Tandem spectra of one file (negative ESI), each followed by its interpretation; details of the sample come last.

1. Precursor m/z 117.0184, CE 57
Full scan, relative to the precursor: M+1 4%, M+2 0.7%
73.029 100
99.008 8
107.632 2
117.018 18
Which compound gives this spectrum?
[M-H]- of C4H6O4, probably Succinic acid, O=C(O)CCC(=O)O. Confidence 0.72. It comes off at 59 s.
Chance of each structure for C4H6O4 [M-H]-: Succinic acid, O=C(O)CCC(=O)O (72%); none of these (28%)
Assigned peaks: 73.029 C3H5O2- loss of CO2; 99.008 C4H3O3- loss of H2O; 117.018 precursor

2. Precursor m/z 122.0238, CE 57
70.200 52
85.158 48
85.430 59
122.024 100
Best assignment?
Tentative composition C6H4NO2-. A better scan would help confirm this. Much of the strong signal is not assigned to this ion. It comes off at 60 s.

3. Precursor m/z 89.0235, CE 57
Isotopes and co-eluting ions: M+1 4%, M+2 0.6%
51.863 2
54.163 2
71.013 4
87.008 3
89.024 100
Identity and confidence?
Composition C3H5O3-; not identified further. A better scan would help confirm this. It comes off at 60 s.

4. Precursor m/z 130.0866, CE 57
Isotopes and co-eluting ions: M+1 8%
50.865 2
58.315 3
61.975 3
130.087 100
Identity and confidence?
Tentative composition C6H12NO2-. A better scan would help confirm this. It comes off at 61 s.

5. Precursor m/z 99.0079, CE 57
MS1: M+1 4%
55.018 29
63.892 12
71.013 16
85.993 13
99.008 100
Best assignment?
Likely formula C4H4O3 ([M-H]-, ion C4H3O3-). Confidence 0.82. It comes off at 62 s.
Chance of each structure for C4H4O3 [M-H]-: Succinic anhydride, O=C1CCC(=O)O1 (15%); none of these (85%)
Assigned peaks: 55.018 C3H3O- loss of CO2; 71.013 C3H3O2- loss of CO; 99.008 precursor

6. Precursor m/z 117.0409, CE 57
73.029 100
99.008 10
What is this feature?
Tentative composition C2H5N4O2-. A better scan would help confirm this. Confidence 0.75. The spectrum may be mixed. It comes off at 62 s.
Chance of each structure for C2H6N4O2 [M-H]-: Biurea, NC(=O)NNC(N)=O (18%); none of these (82%)

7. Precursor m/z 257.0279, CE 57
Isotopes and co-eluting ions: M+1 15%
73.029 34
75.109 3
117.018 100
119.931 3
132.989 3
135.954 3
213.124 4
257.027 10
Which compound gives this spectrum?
Tentative composition C10H9O8-. Confidence 0.71. It comes off at 62 s.
Assigned peaks: 73.029 C3H5O2-; 117.018 C4H5O4-; 257.027 precursor

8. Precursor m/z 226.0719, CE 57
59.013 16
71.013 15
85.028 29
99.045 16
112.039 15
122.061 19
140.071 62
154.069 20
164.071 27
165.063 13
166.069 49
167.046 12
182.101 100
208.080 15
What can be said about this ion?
Tentative composition C10H12NO5-. Another ion of the same compound would help confirm this. The spectrum may be mixed. It comes off at 62 s.

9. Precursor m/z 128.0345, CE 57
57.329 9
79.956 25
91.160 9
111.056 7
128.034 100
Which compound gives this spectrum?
Composition C5H6NO3-; not identified further. A better scan would help confirm this. It comes off at 63 s.

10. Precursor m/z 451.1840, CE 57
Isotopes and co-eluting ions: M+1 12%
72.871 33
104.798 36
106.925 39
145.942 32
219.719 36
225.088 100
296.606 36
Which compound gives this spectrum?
Composition C20H27N4O8-; not identified further. Another ion of the same compound would help confirm this. Much of the strong signal is not assigned to this ion. It comes off at 63 s.

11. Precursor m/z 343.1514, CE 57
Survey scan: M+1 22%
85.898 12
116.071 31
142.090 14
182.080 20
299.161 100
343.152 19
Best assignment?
Tentative composition C15H23N2O7-. Confidence 0.71. It comes off at 64 s.
Assigned peaks: 116.071 C5H10NO2-; 182.080 C9H12NO3-; 299.161 C14H23N2O5- loss of CO2; 343.152 precursor

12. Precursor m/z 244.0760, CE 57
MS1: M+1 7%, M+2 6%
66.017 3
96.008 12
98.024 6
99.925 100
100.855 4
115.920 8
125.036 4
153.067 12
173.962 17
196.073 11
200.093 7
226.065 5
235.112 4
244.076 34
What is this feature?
Likely formula C9H15N3O3S ([M-H]-, ion C9H14N3O3S-). Much of the strong signal is not assigned to this ion. It comes off at 64 s.

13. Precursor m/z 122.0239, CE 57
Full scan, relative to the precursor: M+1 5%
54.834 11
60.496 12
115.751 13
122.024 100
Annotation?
Tentative composition C6H4NO2-. A better scan would help confirm this. It comes off at 64 s.

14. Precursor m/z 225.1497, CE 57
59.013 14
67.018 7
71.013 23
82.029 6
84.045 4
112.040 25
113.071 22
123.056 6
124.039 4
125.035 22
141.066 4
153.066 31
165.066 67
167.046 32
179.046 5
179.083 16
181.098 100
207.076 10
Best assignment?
No confident match or formula. The spectrum may be mixed. It comes off at 64 s.

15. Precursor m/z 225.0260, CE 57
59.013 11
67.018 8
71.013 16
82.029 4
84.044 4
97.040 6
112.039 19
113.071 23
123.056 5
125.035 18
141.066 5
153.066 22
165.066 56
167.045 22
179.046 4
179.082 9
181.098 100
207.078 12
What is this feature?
Unassigned. The spectrum may be mixed. It comes off at 65 s.

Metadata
Mass spectrometer: Thermo Q Exactive HF hybrid Orbitrap
Run type: pooled QC
Sample metadata: chromatography: HILIC; ACQUITY UPLC BEH Amide (150 x 2.1mm,1.7um); factor: Pool; sample source: bacterial growth media; material: Media
Title: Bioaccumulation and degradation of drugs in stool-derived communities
